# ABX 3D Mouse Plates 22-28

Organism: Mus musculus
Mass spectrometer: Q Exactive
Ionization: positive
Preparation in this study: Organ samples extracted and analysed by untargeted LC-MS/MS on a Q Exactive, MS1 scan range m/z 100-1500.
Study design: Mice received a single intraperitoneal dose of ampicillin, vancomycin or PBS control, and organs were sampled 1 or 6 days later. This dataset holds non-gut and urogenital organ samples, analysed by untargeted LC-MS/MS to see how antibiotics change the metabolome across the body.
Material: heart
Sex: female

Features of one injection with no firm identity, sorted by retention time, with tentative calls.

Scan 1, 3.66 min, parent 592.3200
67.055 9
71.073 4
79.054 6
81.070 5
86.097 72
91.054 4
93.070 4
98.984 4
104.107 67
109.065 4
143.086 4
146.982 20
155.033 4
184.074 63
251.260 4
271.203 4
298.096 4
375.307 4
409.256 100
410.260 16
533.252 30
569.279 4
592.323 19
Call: Tentatively the lipid LPC 18:1;O3 (C26H52NO10P, [M+Na]+).
Peak formulas, by exact mass: m/z 592.323 C26H52NNaO10P+ (precursor) | m/z 409.256 C21H38NaO6+ loss of C5H14NO4P | m/z 146.982 C2H5NaO4P+ | m/z 109.065 C7H9O+ | m/z 104.107 C5H14NO+ | m/z 91.054 C7H7+ | m/z 86.097 C5H12N+ | m/z 81.070 C6H9+ | m/z 79.054 C6H7+ | m/z 67.055 C5H7+

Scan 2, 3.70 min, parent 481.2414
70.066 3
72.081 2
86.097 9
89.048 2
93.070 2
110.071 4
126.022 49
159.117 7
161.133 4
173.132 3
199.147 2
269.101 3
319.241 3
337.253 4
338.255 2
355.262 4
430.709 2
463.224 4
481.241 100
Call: Low-mass fragments fit 173.132 C13H17+, 159.117 C12H15+, 110.071 C5H8N3+, 86.097 C5H12N+, 70.066 C4H8N+. Formula: undetermined. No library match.

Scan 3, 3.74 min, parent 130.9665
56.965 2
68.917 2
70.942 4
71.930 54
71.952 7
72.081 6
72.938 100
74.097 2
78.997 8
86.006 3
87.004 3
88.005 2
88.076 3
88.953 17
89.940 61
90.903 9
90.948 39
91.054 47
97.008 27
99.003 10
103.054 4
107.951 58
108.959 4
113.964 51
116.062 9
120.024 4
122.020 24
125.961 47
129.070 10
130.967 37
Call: Reads as iron adduct ion (FeC2H5NO2+).

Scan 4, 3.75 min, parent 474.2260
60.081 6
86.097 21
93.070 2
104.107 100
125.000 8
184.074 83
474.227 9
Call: Ion formula probably C22H37NO8P+.
Peak formulas, by exact mass: m/z 474.227 C22H37NO8P+ (precursor) | m/z 184.074 C5H15NO4P+ | m/z 125.000 C2H6O4P+ | m/z 104.107 C5H14NO+ | m/z 86.097 C5H12N+ | m/z 60.081 C3H10N+
Candidates for C22H37NO8P [M+H]+, with the chance of each: CCC=CC=CC(=O)OCC(COP(=O)(O)OCC[N+](C)(C)C)OC(=O)C=CC=CCC 0.36 | none of these 0.64

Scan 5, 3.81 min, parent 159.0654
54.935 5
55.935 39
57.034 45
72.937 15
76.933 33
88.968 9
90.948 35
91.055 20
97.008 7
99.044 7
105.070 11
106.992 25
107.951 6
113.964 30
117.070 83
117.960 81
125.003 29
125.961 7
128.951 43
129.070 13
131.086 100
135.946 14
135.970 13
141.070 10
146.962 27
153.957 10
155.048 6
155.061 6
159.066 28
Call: Ion formula probably C7H11O4+. This scan alone may not settle the call. Some main peaks are unassigned, so the spectrum may be mixed.

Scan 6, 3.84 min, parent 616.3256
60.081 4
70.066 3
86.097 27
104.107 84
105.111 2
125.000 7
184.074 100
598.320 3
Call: Tentatively the lipid LPC 22:6;O3 (C30H50NO10P, [M+H]+).
Peak formulas, by exact mass: m/z 184.074 C5H15NO4P+ | m/z 125.000 C2H6O4P+ | m/z 104.107 C5H14NO+ | m/z 86.097 C5H12N+

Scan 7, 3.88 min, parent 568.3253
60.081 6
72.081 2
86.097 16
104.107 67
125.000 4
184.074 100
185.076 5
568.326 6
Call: Tentatively the lipid PC 18:1;O2 (C26H50NO10P, [M+H]+).
Peak formulas, by exact mass: m/z 568.326 C26H51NO10P+ (precursor) | m/z 184.074 C5H15NO4P+ | m/z 125.000 C2H6O4P+ | m/z 104.107 C5H14NO+ | m/z 86.097 C5H12N+ | m/z 60.081 C3H10N+

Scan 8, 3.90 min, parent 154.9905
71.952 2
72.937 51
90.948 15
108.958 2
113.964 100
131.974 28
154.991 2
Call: Reads as inorganic or metal-containing ion.
